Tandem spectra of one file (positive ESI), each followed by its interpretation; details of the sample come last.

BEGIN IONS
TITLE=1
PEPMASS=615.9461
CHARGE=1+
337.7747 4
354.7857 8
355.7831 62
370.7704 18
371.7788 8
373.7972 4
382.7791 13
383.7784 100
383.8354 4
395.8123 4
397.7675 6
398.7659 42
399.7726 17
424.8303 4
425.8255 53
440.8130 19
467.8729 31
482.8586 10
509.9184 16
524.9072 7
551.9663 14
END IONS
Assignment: Likely inorganic or metal-containing ion. RT = 2672 s

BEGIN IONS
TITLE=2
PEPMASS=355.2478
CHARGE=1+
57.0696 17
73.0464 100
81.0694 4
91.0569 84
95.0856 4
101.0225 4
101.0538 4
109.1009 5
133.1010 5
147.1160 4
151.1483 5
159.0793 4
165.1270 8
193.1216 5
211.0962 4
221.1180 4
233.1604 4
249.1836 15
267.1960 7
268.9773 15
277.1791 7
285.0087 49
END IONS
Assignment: Likely siloxane background ion. RT = 2670 s

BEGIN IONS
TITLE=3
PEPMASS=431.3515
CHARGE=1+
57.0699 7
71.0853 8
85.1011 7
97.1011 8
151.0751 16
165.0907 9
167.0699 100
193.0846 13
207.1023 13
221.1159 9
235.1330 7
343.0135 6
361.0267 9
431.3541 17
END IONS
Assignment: Likely formula C28H46O3 ([M+H]+, ion C28H47O3+). RT = 2659 s.
Peak assignments: 57.0699: C4H9+; 71.0853: C5H11+; 85.1011: C6H13+; 97.1011: C7H13+; 151.0751: C9H11O2+; 165.0907: C10H13O2+; 167.0699: C9H11O3+; 193.0846: C11H13O3+; 221.1159: C13H17O3+; 235.1330: C14H19O3+; 431.3541: C28H47O3+ precursor
Structure candidates for C28H46O3 [M+H]+, most likely first: CC(=CCC1=C(O)C(C)=C(C)C(=O)C1=O)CCCC(C)CCCC(C)CCCC(C)C, p=0.25; CC1=C(C)C2=C(CCC(C)(CCCC(C)CCCC(C)CCCC(C)C)O2)C(=O)C1=O, p=0.19; 2-hexadecyl-2,7,8-trimethyl-3,4-dihydrochromene-5,6-dione, CCCCCCCCCCCCCCCCC1(C)CCC2=C(O1)C(C)=C(C)C(=O)C2=O, p=0.03; not listed, p=0.53

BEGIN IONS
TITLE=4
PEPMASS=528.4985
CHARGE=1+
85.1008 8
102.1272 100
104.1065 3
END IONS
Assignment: Tentative formulas, best first: C32H66NO4+ 0.83. Low-mass fragments fit 102.1272 C6H16N+, 85.1008 C6H13+. RT = 2660 s

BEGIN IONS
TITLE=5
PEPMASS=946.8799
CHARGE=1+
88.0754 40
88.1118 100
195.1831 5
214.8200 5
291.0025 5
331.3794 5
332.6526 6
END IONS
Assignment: Ion formula probably C60H116NO6+. RT = 2686 s

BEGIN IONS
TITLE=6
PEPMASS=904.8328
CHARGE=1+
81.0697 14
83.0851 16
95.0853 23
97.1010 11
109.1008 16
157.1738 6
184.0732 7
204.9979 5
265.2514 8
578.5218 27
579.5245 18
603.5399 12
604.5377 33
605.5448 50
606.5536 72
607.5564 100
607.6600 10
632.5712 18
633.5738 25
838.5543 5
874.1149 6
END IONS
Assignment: Ion formula C57H110NO6+; adduct and structure open. RT = 2677 s

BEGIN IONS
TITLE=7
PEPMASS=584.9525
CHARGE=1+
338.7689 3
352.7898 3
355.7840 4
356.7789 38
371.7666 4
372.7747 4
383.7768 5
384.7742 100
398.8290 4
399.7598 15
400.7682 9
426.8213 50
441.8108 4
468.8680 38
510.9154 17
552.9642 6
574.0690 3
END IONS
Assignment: Likely inorganic or metal-containing ion. RT = 2663 s

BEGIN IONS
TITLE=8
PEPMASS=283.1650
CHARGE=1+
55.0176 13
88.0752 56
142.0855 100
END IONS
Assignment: Ion formula probably C14H23N2O4+. RT = 2685 s.
Peak assignments: 55.0176: C3H3O+; 88.0752: C4H10NO+; 142.0855: C7H12NO2+

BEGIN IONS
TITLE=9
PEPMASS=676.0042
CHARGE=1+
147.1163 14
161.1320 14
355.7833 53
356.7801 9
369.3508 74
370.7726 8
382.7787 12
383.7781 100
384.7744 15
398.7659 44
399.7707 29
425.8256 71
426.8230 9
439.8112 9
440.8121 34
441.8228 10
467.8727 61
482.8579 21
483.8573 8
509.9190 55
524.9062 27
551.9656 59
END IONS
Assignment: Likely inorganic or metal-containing ion. RT = 2680 s

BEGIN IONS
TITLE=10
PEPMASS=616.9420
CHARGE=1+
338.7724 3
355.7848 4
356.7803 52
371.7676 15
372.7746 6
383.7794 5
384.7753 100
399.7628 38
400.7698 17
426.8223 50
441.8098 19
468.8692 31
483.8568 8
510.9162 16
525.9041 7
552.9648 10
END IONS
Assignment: Likely inorganic or metal-containing ion. RT = 2674 s

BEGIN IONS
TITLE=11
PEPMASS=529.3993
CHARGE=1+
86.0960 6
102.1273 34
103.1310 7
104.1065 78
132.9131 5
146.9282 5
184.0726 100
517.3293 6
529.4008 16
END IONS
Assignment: Tentative formulas, best first: C32H53N2O4+ 0.33. Low-mass fragments fit 104.1065 C5H14NO+, 102.1273 C6H16N+, 86.0960 C5H12N+. RT = 2655 s

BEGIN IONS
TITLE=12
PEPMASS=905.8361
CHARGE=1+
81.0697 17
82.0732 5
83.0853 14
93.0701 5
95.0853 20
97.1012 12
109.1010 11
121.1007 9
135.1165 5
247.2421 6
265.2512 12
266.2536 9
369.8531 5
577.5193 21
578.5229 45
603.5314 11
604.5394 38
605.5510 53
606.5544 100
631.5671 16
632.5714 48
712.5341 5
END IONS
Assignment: Ion formula probably C57H110NO6+. RT = 2674 s

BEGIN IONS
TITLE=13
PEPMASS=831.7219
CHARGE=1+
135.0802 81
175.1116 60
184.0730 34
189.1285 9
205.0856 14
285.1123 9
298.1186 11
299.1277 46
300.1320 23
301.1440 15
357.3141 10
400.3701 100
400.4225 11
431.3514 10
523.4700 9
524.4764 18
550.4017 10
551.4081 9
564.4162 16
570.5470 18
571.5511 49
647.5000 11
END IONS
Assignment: Low-mass fragments fit 135.0802 C9H11O+. RT = 2660 s

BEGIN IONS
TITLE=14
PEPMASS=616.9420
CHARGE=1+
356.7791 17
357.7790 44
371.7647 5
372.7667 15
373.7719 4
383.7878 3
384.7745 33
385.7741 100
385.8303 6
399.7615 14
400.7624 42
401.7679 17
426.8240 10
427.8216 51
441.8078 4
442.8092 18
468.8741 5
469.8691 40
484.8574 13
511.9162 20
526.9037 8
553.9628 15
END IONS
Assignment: Likely inorganic or metal-containing ion. RT = 2651 s

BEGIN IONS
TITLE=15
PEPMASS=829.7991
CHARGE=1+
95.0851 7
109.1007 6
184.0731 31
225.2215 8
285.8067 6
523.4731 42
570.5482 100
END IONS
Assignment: Low-mass fragments fit 109.1007 C8H13+, 95.0851 C7H11+. RT = 2677 s

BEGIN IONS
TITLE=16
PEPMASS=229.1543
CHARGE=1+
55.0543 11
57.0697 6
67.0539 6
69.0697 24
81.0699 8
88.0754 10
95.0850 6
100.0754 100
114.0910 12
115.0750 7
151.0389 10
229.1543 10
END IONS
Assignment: Ion formula probably C11H21N2O3+. RT = 2666 s.
Peak assignments: 55.0543: C4H7+; 57.0697: C4H9+; 67.0539: C5H7+; 69.0697: C5H9+; 81.0699: C6H9+; 88.0754: C4H10NO+; 95.0850: C7H11+; 100.0754: C5H10NO+; 114.0910: C6H12NO+; 115.0750: C6H11O2+; 229.1543: C11H21N2O3+ precursor

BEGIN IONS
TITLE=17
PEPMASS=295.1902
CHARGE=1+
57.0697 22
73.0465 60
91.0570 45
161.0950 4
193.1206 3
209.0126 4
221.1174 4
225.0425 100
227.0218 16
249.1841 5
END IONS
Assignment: Likely siloxane background ion. RT = 2671 s

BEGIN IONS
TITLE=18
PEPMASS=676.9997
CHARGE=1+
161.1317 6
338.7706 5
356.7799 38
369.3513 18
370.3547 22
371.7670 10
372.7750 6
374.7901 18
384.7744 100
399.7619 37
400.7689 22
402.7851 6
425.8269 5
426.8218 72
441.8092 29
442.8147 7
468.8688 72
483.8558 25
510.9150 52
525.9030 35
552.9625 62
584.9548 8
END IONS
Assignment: Likely inorganic or metal-containing ion. RT = 2655 s

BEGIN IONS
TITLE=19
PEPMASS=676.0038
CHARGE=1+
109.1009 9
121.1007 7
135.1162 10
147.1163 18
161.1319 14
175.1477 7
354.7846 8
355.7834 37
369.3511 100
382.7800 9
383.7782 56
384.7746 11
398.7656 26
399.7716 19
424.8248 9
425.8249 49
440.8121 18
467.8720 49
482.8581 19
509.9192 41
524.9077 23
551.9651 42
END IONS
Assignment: Likely inorganic or metal-containing ion. RT = 2657 s

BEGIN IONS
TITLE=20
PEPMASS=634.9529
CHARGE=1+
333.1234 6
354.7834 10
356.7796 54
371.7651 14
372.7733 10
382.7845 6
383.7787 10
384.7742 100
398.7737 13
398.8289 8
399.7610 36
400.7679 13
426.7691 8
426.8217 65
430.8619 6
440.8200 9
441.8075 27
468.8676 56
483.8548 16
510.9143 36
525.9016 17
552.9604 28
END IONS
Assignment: Likely inorganic or metal-containing ion. RT = 2662 s

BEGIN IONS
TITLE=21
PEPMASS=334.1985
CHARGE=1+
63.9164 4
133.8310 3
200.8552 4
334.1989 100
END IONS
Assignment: Ion formula probably C17H29NNaO4+. This ion alone may not settle the call. RT = 2682 s

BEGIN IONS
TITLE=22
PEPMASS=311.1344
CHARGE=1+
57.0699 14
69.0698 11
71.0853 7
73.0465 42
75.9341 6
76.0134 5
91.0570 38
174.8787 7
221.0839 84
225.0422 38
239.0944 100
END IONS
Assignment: Likely siloxane background ion. RT = 2667 s

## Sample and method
Sample origin: Homo sapiens
Instrument: Orbitrap Eclipse
Sample: material: plasma (NIST SRM 1950 reference material)
Data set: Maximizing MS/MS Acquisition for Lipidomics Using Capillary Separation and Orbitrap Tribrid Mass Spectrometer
